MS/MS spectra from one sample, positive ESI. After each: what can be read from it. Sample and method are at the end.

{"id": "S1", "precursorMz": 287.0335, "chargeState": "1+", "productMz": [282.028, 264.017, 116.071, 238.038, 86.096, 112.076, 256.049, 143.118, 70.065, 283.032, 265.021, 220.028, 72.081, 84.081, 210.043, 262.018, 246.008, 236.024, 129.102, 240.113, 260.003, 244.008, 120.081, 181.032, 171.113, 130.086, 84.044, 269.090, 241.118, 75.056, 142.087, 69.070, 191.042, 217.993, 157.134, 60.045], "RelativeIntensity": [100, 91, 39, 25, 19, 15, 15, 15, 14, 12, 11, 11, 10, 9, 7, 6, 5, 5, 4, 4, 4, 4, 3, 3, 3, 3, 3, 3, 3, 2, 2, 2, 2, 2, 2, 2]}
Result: Small ions: 86.096 C5H12N+, 84.081 C5H10N+, 72.081 C4H10N+, 70.065 C4H8N+. Retention time: 1.6 min.

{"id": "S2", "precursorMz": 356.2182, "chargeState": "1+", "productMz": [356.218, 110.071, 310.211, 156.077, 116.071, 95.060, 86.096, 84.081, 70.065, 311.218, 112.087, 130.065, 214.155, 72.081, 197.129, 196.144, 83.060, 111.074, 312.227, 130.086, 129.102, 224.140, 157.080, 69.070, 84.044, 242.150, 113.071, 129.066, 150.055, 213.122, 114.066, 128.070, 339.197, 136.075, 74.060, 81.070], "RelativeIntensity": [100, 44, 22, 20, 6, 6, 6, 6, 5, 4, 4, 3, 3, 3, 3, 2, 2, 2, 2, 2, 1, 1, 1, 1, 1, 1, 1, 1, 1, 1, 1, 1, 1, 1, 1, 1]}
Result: C17H30N3O5+; most likely C17H29N3O5 as [M+H]+. No structure assigned. Confidence 0.84. Retention time: 1.6 min.
Peaks:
  m/z 356.218 C17H30N3O5+ (precursor)
  m/z 312.227 C16H30N3O3+ (CO2 lost)
  m/z 310.211 C16H28N3O3+ (CH2O2 lost)
  m/z 214.155 C10H20N3O2+ (C7H10O3 lost)
  m/z 197.129 C10H17N2O2+ (C7H13NO3 lost)
  m/z 196.144 C10H18N3O+ (C7H12O4 lost)
  m/z 156.077 C6H10N3O2+
  m/z 130.065 C9H8N+
  m/z 116.071 C5H10NO2+
  m/z 112.087 C5H10N3+
  m/z 110.071 C5H8N3+
  m/z 95.060 C5H7N2+
  m/z 86.096 C5H12N+
  m/z 84.081 C5H10N+
  m/z 83.060 C4H7N2+
  m/z 72.081 C4H10N+
  m/z 70.065 C4H8N+

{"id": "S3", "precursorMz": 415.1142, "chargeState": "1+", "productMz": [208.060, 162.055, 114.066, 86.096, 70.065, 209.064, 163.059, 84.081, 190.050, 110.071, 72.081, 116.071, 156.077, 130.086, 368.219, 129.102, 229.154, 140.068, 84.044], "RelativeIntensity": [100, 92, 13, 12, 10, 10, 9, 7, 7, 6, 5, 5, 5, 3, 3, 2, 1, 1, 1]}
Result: Ion formula probably C20H19N2O8+. Confidence 0.71. Retention time: 1.5 min.
Peaks:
  m/z 208.060 C10H10NO4+
  m/z 190.050 C10H8NO3+
  m/z 162.055 C9H8NO2+
  m/z 116.071 C5H10NO2+
  m/z 84.081 C5H10N+
  m/z 72.081 C4H10N+
  m/z 70.065 C4H8N+

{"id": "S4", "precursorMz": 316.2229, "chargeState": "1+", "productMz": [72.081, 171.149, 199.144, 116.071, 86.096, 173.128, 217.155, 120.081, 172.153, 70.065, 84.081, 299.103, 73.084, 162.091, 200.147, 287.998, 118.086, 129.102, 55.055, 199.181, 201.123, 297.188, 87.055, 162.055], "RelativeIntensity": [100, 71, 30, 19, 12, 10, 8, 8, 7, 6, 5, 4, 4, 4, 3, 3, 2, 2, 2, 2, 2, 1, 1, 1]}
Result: [M+H]+ of C15H29N3O4; probably CC(C)C(N)C(=O)NC(C(=O)NC(C(=O)O)C(C)C)C(C)C or a near isomer. Likely class: Polypeptides. Confidence 0.71. Retention time: 1.6 min.
Peaks:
  m/z 217.155 C10H21N2O3+ (C5H9NO lost)
  m/z 199.144 C10H19N2O2+ (C5H11NO2 lost)
  m/z 173.128 C8H17N2O2+ (C7H13NO2 lost)
  m/z 171.149 C9H19N2O+ (C6H11NO3 lost)
  m/z 120.081 C8H10N+ (C7H20N2O4 lost)
  m/z 116.071 C5H10NO2+
  m/z 86.096 C5H12N+
  m/z 84.081 C5H10N+
  m/z 72.081 C4H10N+
  m/z 70.065 C4H8N+
Ranked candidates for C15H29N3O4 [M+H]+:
  CC(C)C(N)C(=O)NC(C(=O)NC(C(=O)O)C(C)C)C(C)C: 0.71
  not listed: 0.29

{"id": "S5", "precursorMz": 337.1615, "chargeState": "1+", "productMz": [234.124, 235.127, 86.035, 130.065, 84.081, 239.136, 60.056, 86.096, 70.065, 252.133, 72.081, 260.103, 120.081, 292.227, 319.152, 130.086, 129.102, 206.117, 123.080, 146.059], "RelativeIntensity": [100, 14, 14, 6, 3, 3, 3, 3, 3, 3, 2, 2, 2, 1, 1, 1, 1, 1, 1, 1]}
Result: Ion formula probably C14H21N6O4+. Another ion of the same compound would help confirm this. Confidence 0.72. Retention time: 1.6 min.
Peaks:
  m/z 234.124 C12H16N3O2+ (C2H5N3O2 lost)
  m/z 130.065 C9H8N+

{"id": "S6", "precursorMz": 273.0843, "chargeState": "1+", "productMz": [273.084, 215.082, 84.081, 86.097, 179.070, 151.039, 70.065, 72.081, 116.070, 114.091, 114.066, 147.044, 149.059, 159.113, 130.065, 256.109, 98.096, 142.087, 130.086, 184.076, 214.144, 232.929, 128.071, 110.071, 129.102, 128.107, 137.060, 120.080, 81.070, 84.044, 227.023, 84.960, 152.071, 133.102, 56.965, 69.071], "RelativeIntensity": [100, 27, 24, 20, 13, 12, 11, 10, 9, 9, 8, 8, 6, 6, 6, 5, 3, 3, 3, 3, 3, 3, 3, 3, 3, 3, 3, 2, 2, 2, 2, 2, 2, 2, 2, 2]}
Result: Small ions: 142.087 C7H12NO2+, 130.065 C9H8N+, 120.080 C8H10N+, 116.070 C5H10NO2+, 98.096 C6H12N+, 86.097 C5H12N+, 84.081 C5H10N+, 84.044 C4H6NO+, 81.070 C6H9+, 72.081 C4H10N+, 70.065 C4H8N+, 69.071 C5H9+. Retention time: 1.5 min.

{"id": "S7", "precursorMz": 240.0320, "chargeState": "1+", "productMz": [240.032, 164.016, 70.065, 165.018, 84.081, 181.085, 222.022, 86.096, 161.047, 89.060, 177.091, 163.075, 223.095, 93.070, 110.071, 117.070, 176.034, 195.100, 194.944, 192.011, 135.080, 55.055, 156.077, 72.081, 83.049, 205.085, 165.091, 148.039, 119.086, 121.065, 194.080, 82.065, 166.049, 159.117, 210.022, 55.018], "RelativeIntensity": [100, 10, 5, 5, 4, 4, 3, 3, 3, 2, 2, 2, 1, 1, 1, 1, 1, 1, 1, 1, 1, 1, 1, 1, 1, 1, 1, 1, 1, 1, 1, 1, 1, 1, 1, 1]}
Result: Ion formula probably C10H10NO4S+. Retention time: 1.5 min.

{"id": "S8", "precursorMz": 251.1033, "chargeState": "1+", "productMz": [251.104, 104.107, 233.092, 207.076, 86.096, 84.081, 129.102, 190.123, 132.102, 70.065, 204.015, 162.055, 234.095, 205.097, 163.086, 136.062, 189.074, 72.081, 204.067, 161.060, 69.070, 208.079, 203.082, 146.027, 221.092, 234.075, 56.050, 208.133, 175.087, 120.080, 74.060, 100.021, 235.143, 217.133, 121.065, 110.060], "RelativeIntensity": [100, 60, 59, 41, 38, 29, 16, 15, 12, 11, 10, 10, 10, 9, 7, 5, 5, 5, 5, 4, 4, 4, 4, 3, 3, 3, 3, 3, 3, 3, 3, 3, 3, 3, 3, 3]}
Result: C12H15N2O4+; most likely C12H14N2O4 as [M+H]+. No structure assigned. Confidence 0.73. Retention time: 1.5 min.
Peaks:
  m/z 251.104 C12H15N2O4+ (precursor)
  m/z 234.075 C12H12NO4+ (NH3 lost)
  m/z 233.092 C12H13N2O3+ (H2O lost)
  m/z 221.092 C11H13N2O3+ (CH2O lost)
  m/z 207.076 C10H11N2O3+ (C2H4O lost)
  m/z 205.097 C11H13N2O2+ (CH2O2 lost)
  m/z 203.082 C11H11N2O2+ (CH4O2 lost)
  m/z 175.087 C10H11N2O+ (C2H4O3 lost)
  m/z 163.086 C9H11N2O+ (C3H4O3 lost)
  m/z 162.055 C9H8NO2+ (C3H7NO2 lost)
  m/z 161.060 C10H9O2+ (C2H6N2O2 lost)
  m/z 121.065 C8H9O+ (C4H6N2O3 lost)
  m/z 120.080 C8H10N+ (C4H5NO4 lost)
  m/z 110.060 C6H8NO+ (C6H7NO3 lost)
  m/z 84.081 C5H10N+ (C7H5NO4 lost)
  m/z 74.060 C3H8NO+ (C9H7NO3 lost)
  m/z 72.081 C4H10N+ (C8H5NO4 lost)
  m/z 70.065 C4H8N+ (C8H7NO4 lost)
  m/z 69.070 C5H9+ (C7H6N2O4 lost)
  m/z 56.050 C3H6N+ (C9H9NO4 lost)

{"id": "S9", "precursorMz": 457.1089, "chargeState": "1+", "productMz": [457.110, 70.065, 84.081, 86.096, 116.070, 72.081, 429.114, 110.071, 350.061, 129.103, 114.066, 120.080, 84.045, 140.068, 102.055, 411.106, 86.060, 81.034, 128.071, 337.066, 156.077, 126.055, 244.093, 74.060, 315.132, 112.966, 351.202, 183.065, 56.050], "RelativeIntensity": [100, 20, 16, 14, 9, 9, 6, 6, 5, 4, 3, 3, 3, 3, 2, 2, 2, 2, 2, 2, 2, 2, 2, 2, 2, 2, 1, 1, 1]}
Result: Precursor loses CO to 429.114, CH2O2 to 411.106. Small ions: 129.103 C6H13N2O+, 120.080 C8H10N+, 116.070 C5H10NO2+, 110.071 C5H8N3+, 102.055 C4H8NO2+, 86.096 C5H12N+, 86.060 C4H8NO+, 84.081 C5H10N+, 84.045 C4H6NO+, 81.034 C5H5O+, 74.060 C3H8NO+, 72.081 C4H10N+, 70.065 C4H8N+, 56.050 C3H6N+. Retention time: 1.6 min.

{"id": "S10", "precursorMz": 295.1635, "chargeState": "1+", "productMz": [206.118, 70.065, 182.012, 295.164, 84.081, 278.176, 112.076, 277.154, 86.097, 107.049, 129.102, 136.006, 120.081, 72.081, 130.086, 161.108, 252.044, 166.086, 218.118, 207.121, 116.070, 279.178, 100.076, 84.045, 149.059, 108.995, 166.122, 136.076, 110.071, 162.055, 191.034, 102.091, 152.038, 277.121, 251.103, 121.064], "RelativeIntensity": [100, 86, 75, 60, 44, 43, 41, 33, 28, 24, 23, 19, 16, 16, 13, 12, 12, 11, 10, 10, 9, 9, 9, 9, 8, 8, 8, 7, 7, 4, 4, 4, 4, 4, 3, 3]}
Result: Ion formula probably C15H23N2O4+. Confidence 0.58. Retention time: 1.5 min.
Peaks:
  m/z 295.164 C15H23N2O4+ (precursor)
  m/z 277.154 C15H21N2O3+ (H2O lost)
  m/z 218.118 C13H16NO2+ (C2H7NO2 lost)
  m/z 206.118 C12H16NO2+ (C3H7NO2 lost)
  m/z 166.122 C10H16NO+ (C5H7NO3 lost)
  m/z 166.086 C9H12NO2+ (C6H11NO2 lost)
  m/z 162.055 C9H8NO2+ (C6H15NO2 lost)
  m/z 161.108 C10H13N2+ (C5H10O4 lost)
  m/z 149.059 C9H9O2+ (C6H14N2O2 lost)
  m/z 136.076 C8H10NO+ (C7H13NO3 lost)
  m/z 130.086 C6H12NO2+ (C9H11NO2 lost)
  m/z 129.102 C6H13N2O+ (C9H10O3 lost)
  m/z 120.081 C8H10N+ (C7H13NO4 lost)
  m/z 116.070 C5H10NO2+ (C10H13NO2 lost)
  m/z 112.076 C6H10NO+ (C9H13NO3 lost)
  m/z 107.049 C7H7O+ (C8H16N2O3 lost)
  m/z 102.091 C5H12NO+ (C10H11NO3 lost)
  m/z 100.076 C5H10NO+ (C10H13NO3 lost)
  m/z 86.097 C5H12N+
  m/z 84.081 C5H10N+
  m/z 84.045 C4H6NO+
  m/z 72.081 C4H10N+
  m/z 70.065 C4H8N+
Ranked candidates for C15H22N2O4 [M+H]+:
  2-(6-aminohexanoylamino)-3-(4-hydroxyphenyl)propanoic acid, NCCCCCC(=O)NC(Cc1ccc(O)cc1)C(=O)O: 0.11
  NCCCCC(NC(=O)CCc1ccc(O)cc1)C(=O)O (in silico): 0.07
  not listed: 0.82

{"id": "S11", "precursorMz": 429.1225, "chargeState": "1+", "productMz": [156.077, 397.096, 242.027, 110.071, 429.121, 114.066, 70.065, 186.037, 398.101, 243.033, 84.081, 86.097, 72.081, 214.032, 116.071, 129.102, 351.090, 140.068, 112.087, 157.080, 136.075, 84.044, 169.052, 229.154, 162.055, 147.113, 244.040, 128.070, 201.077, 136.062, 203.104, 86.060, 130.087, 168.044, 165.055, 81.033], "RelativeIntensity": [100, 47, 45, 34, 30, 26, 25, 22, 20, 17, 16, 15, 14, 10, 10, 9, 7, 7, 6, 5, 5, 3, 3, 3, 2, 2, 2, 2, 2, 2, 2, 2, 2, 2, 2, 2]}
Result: Candidate ion formulas, none certain: C20H21N4O5S+, score 0.20. Precursor loses CH4O to 397.096. Small ions: 116.071 C5H10NO2+, 86.097 C5H12N+, 84.081 C5H10N+, 72.081 C4H10N+, 70.065 C4H8N+. Retention time: 1.6 min.

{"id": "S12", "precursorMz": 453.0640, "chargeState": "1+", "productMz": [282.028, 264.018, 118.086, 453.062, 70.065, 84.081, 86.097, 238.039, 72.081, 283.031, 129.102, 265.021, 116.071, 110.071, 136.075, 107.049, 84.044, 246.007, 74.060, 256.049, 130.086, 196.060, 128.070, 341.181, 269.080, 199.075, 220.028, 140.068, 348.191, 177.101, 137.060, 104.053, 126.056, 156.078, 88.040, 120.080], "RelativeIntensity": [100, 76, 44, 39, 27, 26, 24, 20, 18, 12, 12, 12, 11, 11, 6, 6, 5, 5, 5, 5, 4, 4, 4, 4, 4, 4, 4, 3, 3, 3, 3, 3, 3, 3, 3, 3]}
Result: Candidate ion formulas, none certain: C13H18N4O12P+, score 0.26. Small ions: 118.086 C5H12NO2+, 116.071 C5H10NO2+, 86.097 C5H12N+, 84.081 C5H10N+, 84.044 C4H6NO+, 72.081 C4H10N+, 70.065 C4H8N+. Retention time: 1.6 min.

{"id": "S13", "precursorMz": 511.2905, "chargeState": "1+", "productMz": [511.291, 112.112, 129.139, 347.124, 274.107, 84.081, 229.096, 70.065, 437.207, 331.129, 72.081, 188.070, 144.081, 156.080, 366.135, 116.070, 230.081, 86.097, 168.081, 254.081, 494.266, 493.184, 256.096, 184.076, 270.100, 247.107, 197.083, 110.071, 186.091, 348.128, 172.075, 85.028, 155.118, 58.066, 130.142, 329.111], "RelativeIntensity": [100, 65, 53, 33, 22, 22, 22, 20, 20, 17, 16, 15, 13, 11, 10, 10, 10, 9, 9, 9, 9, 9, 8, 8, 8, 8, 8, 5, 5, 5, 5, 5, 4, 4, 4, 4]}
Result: Ion formula probably C28H39N4O5+. Another ion of the same compound would help confirm this. Confidence 0.58. Retention time: 1.6 min.
Peaks:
  m/z 511.291 C28H39N4O5+ (precursor)
  m/z 494.266 C28H36N3O5+ (NH3 lost)
  m/z 437.207 C25H29N2O5+ (C3H10N2 lost)
  m/z 366.135 C21H20NO5+ (C7H19N3 lost)
  m/z 331.129 C17H19N2O5+ (C11H20N2 lost)
  m/z 329.111 C17H17N2O5+ (C11H22N2 lost)
  m/z 274.107 C15H16NO4+
  m/z 270.100 C15H14N2O3+•
  m/z 256.096 C15H14NO3+
  m/z 254.081 C15H12NO3+
  m/z 247.107 C13H15N2O3+
  m/z 230.081 C13H12NO3+
  m/z 229.096 C13H13N2O2+
  m/z 197.083 C11H9N4+
  m/z 188.070 C11H10NO2+
  m/z 186.091 C12H12NO+
  m/z 184.076 C12H10NO+
  m/z 172.075 C11H10NO+
  m/z 168.081 C12H10N+
  m/z 156.080 C11H10N+
  m/z 155.118 C8H15N2O+
  m/z 144.081 C10H10N+
  m/z 129.139 C7H17N2+
  m/z 116.070 C5H10NO2+
  m/z 112.112 C7H14N+
  m/z 110.071 C5H8N3+
  m/z 86.097 C5H12N+
  m/z 85.028 C4H5O2+
  m/z 84.081 C5H10N+
  m/z 72.081 C4H10N+
  m/z 70.065 C4H8N+
  m/z 58.066 C3H8N+

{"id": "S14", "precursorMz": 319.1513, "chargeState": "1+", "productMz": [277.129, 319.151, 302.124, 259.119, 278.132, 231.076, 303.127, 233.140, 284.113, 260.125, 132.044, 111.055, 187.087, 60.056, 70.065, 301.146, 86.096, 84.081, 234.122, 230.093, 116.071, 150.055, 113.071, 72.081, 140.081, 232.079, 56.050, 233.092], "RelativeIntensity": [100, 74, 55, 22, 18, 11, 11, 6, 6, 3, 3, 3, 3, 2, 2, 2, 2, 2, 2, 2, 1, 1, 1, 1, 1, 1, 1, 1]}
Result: Ion formula probably C14H19N6O3+. Confidence 0.77. Retention time: 1.6 min.
Peaks:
  m/z 319.151 C14H19N6O3+ (precursor)
  m/z 302.124 C14H16N5O3+ (NH3 lost)
  m/z 284.113 C14H14N5O2+ (H2O + NH3 lost)
  m/z 277.129 C13H17N4O3+ (CH2N2 lost)
  m/z 259.119 C13H15N4O2+ (CH4N2O lost)
  m/z 233.140 C12H17N4O+ (C2H2N2O2 lost)
  m/z 231.076 C12H11N2O3+ (C2H8N4 lost)

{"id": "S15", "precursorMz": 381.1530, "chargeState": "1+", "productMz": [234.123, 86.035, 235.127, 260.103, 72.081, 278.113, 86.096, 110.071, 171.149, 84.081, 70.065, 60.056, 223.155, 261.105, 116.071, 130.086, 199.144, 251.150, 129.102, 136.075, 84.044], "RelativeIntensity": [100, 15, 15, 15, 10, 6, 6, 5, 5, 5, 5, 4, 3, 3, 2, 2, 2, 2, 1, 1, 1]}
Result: Ion formula probably C15H26KN4O5+. Another ion of the same compound would help confirm this. Confidence 0.65. Retention time: 1.6 min.
Peaks:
  m/z 260.103 C13H14N3O3+ (C2H12KNO2 lost)
  m/z 234.123 C12H16N3O2+ (C3H10KNO3 lost)
  m/z 171.149 C9H19N2O+
  m/z 110.071 C5H8N3+
  m/z 86.096 C5H12N+
  m/z 84.081 C5H10N+
  m/z 72.081 C4H10N+
  m/z 70.065 C4H8N+

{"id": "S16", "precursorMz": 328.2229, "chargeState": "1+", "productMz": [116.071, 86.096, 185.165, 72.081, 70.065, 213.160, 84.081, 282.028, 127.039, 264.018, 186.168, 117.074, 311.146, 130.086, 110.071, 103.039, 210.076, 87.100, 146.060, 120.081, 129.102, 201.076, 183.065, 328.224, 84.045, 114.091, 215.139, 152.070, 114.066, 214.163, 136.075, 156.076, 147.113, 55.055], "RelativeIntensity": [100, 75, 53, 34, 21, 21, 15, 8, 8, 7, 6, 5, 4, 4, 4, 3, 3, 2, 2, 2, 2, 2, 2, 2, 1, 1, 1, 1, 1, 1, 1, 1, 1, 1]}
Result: Tentatively Leu-Val-Pro, CC(C)CC(N)C(=O)NC(C(=O)N1CCCC1C(=O)O)C(C)C or a related isomer (C16H29N3O4, [M+H]+). Likely class: Carboxylic acids and derivatives. Confidence 0.52. Retention time: 1.6 min.
Peaks:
  m/z 328.224 C16H30N3O4+ (precursor)
  m/z 213.160 C11H21N2O2+ (C5H9NO2 lost)
  m/z 185.165 C10H21N2O+ (C6H9NO3 lost)
  m/z 127.039 C6H7O3+
  m/z 116.071 C5H10NO2+
  m/z 86.096 C5H12N+
  m/z 84.081 C5H10N+
  m/z 72.081 C4H10N+
  m/z 70.065 C4H8N+
Ranked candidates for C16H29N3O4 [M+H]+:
  Ile-Val-Pro, CCC(C)C(N)C(=O)NC(C(=O)N1CCCC1C(=O)O)C(C)C: 0.10
  Val-Ile-Pro, CCC(C)C(NC(=O)C(N)C(C)C)C(=O)N1CCCC1C(=O)O: 0.08
  Leu-Val-Pro, CC(C)CC(N)C(=O)NC(C(=O)N1CCCC1C(=O)O)C(C)C: 0.06
  Val-Leu-Pro, CC(C)CC(NC(=O)C(N)C(C)C)C(=O)N1CCCC1C(=O)O: 0.04
  not listed: 0.72

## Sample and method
Organism: Mus musculus
Mass spectrometer: Q Exactive
Study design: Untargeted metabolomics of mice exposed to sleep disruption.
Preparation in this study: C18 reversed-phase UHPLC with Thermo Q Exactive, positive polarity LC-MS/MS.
Treatment: sleep disruption (group not specified)
Method: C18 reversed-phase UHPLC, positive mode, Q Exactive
Strain: C57BL/6N
Title: ONR MouseStudy
Keywords: Sleep disruption
